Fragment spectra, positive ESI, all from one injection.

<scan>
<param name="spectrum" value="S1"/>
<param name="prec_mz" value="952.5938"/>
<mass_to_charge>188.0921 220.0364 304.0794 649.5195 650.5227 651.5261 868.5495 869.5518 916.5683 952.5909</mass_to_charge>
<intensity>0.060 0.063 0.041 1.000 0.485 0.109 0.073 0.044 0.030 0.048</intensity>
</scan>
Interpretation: Best ion formula, uncertain: C51H87NO13P+. Class: Glycerophospholipids. tR 10.4 min.
Annotated peaks: 952.5909 C51H87NO13P+ precursor; 869.5518 C47H82O12P+ loss of C4H5NO; 868.5495 C50H79NO9P+ loss of CH8O4; 649.5195 C43H69O4+; 304.0794 C8H19NO9P+; 220.0364 C7H11NO5P+; 188.0921 C8H14NO4+

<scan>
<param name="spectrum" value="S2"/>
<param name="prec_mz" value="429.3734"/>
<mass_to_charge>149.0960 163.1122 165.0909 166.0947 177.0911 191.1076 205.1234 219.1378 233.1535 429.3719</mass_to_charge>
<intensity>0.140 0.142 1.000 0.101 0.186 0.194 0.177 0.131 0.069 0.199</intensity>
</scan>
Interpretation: C29H49O2+; most likely C29H48O2 as [M+H]+. No structure assigned. Class: Prenol lipids. tR 10.5 min.
Annotated peaks: 429.3719 C29H49O2+ precursor; 233.1535 C15H21O2+; 219.1378 C14H19O2+; 177.0911 C11H13O2+; 165.0909 C10H13O2+; 163.1122 C11H15O+; 149.0960 C10H13O+
Chance of each structure for C29H48O2 [M+H]+: C=C(C)CCCC(C)CCCC(C)CCCC1(C)CCc2c(C)c(O)c(C)c(C)c2O1: 30%; C=C(C)C(CCC(C)CCCC(C)C)CCC1(C)CCc2c(C)c(O)c(C)c(C)c2O1: 3%; something else: 67%

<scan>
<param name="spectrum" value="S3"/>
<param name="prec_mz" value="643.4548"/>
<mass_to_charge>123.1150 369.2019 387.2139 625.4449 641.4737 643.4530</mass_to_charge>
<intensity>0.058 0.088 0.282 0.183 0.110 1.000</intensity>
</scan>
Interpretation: Best ion formula, uncertain: C37H64NaO7+. tR 10.7 min.
Annotated peaks: 643.4530 C37H64NaO7+ precursor; 625.4449 C37H62NaO6+ loss of H2O; 387.2139 C21H32NaO5+; 369.2019 C21H30NaO4+

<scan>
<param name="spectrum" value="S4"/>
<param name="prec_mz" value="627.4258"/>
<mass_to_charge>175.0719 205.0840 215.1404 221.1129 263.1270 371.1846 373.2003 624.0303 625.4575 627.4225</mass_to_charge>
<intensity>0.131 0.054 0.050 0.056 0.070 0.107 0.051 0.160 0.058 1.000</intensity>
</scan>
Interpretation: Best ion formula, uncertain: C36H60NaO7+. A better scan would help confirm this. tR 10.7 min.

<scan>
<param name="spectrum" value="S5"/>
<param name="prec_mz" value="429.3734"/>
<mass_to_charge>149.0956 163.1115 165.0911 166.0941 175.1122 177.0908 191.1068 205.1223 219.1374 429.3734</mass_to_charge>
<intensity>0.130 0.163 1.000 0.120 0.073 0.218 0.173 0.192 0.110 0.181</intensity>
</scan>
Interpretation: C29H49O2+; most likely C29H48O2 as [M+H]+. No structure assigned. Class: Prenol lipids. tR 10.7 min.
Annotated peaks: 429.3734 C29H49O2+ precursor; 219.1374 C14H19O2+; 205.1223 C13H17O2+; 191.1068 C12H15O2+; 177.0908 C11H13O2+; 175.1122 C12H15O+; 165.0911 C10H13O2+; 163.1115 C11H15O+; 149.0956 C10H13O+
Chance of each structure for C29H48O2 [M+H]+: C=C(C)CCCC(C)CCCC(C)CCCC1(C)CCc2c(C)c(O)c(C)c(C)c2O1: 30%; C=C(C)C(CCC(C)CCCC(C)C)CCC1(C)CCc2c(C)c(O)c(C)c(C)c2O1: 3%; something else: 67%

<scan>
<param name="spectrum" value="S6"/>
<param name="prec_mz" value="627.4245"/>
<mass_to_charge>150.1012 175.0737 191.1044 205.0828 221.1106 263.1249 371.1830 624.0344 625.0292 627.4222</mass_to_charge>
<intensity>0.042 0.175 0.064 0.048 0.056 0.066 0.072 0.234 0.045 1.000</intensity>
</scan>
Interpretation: Best ion formula, uncertain: C36H60NaO7+. A better scan would help confirm this. tR 10.7 min.

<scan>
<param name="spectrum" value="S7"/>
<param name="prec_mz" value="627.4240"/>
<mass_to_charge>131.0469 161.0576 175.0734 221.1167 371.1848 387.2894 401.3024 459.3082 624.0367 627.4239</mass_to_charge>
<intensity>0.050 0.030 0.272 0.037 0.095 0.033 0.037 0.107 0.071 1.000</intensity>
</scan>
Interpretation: C36H60NaO7+; most likely C36H60O7 as [M+Na]+. No structure assigned. tR 10.8 min.
Annotated peaks: 627.4239 C36H60NaO7+ precursor; 401.3024 C24H42NaO3+; 387.2894 C25H39O3+; 221.1167 C13H17O3+; 175.0734 C9H12NaO2+; 161.0576 C8H10NaO2+; 131.0469 C7H8NaO+

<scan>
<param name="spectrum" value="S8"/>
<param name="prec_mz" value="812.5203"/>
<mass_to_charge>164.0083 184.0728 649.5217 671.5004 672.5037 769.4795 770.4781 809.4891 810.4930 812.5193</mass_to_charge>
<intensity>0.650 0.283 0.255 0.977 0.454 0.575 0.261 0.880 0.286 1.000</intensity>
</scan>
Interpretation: Composition C45H76NNaO8P+; not identified further. tR 11.3 min.

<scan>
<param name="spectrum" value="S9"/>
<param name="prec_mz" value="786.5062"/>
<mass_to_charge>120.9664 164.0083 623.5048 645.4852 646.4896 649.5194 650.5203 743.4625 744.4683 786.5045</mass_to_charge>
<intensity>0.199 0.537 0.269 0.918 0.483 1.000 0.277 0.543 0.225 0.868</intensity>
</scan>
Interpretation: Best ion formula, uncertain: C43H74NNaO8P+. Class: Glycerophospholipids. tR 11.7 min.
Annotated peaks: 786.5045 C43H74NNaO8P+ precursor; 743.4625 C41H69NaO8P+ loss of C2H5N; 649.5194 C39H72NO4P+•; 623.5048 C41H67O4+; 164.0083 C2H8NNaO4P+

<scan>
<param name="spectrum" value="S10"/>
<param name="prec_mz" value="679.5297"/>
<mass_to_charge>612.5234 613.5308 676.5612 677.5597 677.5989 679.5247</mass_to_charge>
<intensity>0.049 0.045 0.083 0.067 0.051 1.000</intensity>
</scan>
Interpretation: Likely inorganic or metal-containing ion. tR 11.7 min.

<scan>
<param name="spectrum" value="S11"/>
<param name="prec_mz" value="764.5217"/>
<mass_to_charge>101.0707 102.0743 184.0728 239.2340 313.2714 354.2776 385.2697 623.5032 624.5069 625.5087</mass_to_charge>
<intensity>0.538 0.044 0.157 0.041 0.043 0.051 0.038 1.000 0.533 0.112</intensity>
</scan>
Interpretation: Composition C43H75NO8P+; not identified further. tR 11.8 min.

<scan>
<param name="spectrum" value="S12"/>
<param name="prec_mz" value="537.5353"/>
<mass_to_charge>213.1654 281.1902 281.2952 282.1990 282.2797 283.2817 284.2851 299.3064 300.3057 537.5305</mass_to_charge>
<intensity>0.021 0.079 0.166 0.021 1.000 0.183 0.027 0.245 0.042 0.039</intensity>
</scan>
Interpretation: [M+H]+ of C34H68N2O2; a weak lead is N-[2-(hexadecanoylamino)ethyl]hexadecanamide, CCCCCCCCCCCCCCCC(=O)NCCNC(=O)CCCCCCCCCCCCCCC or something close to it. Class: Fatty Acyls. tR 12.0 min.
Annotated peaks: 537.5305 C34H69N2O2+ precursor; 299.3064 C18H39N2O+; 282.2797 C18H36NO+; 281.2952 C18H37N2+
Chance of each structure for C34H68N2O2 [M+H]+: N-[2-(hexadecanoylamino)ethyl]hexadecanamide, CCCCCCCCCCCCCCCC(=O)NCCNC(=O)CCCCCCCCCCCCCCC: 68%; something else: 32%

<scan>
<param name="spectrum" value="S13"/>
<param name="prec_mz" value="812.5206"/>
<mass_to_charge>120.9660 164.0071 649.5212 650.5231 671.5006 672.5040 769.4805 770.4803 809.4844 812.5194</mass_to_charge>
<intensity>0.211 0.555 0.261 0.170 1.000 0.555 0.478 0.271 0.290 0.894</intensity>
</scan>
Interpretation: C45H76NNaO8P+; most likely C45H76NO8P as [M+Na]+. No structure assigned. tR 12.0 min.

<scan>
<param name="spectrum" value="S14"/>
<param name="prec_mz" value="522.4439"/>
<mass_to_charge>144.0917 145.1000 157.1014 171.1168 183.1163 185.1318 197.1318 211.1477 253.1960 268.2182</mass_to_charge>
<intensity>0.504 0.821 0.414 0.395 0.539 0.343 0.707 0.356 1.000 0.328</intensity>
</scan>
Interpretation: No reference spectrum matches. No confident formula. Fragments with one fitting formula: 171.1168 C13H15+, 157.1014 C12H13+. tR 12.4 min.

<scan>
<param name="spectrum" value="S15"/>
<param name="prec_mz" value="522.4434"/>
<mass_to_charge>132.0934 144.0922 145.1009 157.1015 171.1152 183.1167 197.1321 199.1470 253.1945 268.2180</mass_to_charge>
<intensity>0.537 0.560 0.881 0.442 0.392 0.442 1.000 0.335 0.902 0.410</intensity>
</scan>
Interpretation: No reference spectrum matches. No confident formula. Fragments with one fitting formula: 157.1015 C12H13+, 145.1009 C11H13+. tR 12.5 min.

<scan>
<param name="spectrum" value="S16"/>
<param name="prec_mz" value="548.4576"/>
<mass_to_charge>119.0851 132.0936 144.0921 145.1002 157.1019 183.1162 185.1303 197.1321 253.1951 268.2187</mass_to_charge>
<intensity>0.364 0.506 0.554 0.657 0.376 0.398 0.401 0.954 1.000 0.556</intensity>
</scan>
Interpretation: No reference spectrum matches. No confident formula. Fragments with one fitting formula: 119.0851 C9H11+. tR 12.5 min.

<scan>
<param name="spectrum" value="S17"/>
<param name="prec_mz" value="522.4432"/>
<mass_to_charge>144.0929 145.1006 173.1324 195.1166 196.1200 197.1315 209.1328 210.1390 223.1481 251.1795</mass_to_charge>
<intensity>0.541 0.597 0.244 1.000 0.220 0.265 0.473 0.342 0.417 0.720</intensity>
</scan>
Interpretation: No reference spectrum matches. Ranked ion formulas (unconfirmed): C32H61NO2P+, score 0.11. Fragments with one fitting formula: 173.1324 C13H17+, 145.1006 C11H13+. tR 12.6 min.

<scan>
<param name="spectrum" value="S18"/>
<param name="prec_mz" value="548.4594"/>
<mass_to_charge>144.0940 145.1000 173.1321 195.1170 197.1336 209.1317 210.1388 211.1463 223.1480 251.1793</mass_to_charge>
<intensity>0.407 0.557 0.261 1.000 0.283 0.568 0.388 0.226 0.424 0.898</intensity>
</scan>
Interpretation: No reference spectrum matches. No confident formula. Fragments with one fitting formula: 173.1321 C13H17+. tR 12.6 min.

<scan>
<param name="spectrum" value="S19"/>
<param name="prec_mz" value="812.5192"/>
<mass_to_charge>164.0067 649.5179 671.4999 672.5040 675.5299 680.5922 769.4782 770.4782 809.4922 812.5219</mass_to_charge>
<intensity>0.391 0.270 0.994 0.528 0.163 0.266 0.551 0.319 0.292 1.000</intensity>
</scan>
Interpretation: C45H76NNaO8P+; most likely C45H76NO8P as [M+Na]+. No structure assigned. tR 13.0 min.

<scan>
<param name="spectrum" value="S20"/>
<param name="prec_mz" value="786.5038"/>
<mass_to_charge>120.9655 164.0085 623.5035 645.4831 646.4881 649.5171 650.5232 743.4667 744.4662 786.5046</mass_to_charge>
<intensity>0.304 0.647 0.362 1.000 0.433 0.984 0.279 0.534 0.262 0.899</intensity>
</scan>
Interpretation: Composition C43H74NNaO8P+; not identified further. tR 13.1 min.

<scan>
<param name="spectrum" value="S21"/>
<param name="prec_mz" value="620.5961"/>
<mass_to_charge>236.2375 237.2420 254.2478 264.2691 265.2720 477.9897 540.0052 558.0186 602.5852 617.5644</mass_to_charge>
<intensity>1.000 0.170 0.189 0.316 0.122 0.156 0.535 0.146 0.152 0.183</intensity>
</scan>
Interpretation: Tentatively the lipid Cer 40:2;O2 (C40H77NO3, [M+H]+). tR 13.1 min.
Annotated peaks: 602.5852 C40H76NO2+ loss of H2O; 264.2691 C18H34N+; 254.2478 C16H32NO+; 236.2375 C16H30N+

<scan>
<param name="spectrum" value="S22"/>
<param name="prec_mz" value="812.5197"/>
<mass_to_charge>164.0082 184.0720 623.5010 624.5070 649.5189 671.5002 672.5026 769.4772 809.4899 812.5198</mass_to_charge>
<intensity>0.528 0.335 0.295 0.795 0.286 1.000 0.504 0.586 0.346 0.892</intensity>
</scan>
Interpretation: Best ion formula, uncertain: C45H76NNaO8P+. tR 13.1 min.
Annotated peaks: 812.5198 C45H76NNaO8P+ precursor; 769.4772 C43H71NaO8P+ loss of C2H5N; 649.5189 C43H69O4+; 164.0082 C2H8NNaO4P+

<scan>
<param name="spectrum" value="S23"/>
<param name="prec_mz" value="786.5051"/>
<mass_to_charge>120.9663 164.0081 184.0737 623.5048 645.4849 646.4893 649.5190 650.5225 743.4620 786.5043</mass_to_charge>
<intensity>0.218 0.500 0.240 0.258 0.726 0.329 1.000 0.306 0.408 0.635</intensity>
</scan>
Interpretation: Best ion formula, uncertain: C43H74NNaO8P+. Class: Glycerophospholipids. tR 13.1 min.
Annotated peaks: 786.5043 C43H74NNaO8P+ precursor; 743.4620 C41H69NaO8P+ loss of C2H5N; 623.5048 C41H67O4+; 164.0081 C2H8NNaO4P+

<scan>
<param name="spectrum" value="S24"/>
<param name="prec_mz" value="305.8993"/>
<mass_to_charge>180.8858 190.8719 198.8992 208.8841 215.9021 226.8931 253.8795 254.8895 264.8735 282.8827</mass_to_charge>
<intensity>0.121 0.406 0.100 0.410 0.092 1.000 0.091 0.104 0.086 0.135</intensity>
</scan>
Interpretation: Likely inorganic or metal-containing ion. tR 13.3 min.

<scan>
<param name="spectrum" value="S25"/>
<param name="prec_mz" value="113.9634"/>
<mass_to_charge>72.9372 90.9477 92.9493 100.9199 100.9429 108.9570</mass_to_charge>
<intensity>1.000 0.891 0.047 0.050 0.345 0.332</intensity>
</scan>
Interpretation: Likely inorganic or metal-containing ion. tR 13.3 min.

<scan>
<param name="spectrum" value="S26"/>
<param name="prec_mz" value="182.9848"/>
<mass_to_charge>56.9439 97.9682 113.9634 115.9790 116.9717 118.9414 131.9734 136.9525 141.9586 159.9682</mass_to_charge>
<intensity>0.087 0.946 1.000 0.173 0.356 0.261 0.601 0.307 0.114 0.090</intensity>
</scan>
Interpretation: Likely inorganic or metal-containing ion. tR 13.3 min.

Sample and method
Source given for the study: food metagenome
Acquired on: maXis
Extract: ethanol
Material: food and beverage
Method: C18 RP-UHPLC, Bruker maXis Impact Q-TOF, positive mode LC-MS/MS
Project: Global Foodomics dataset 3500
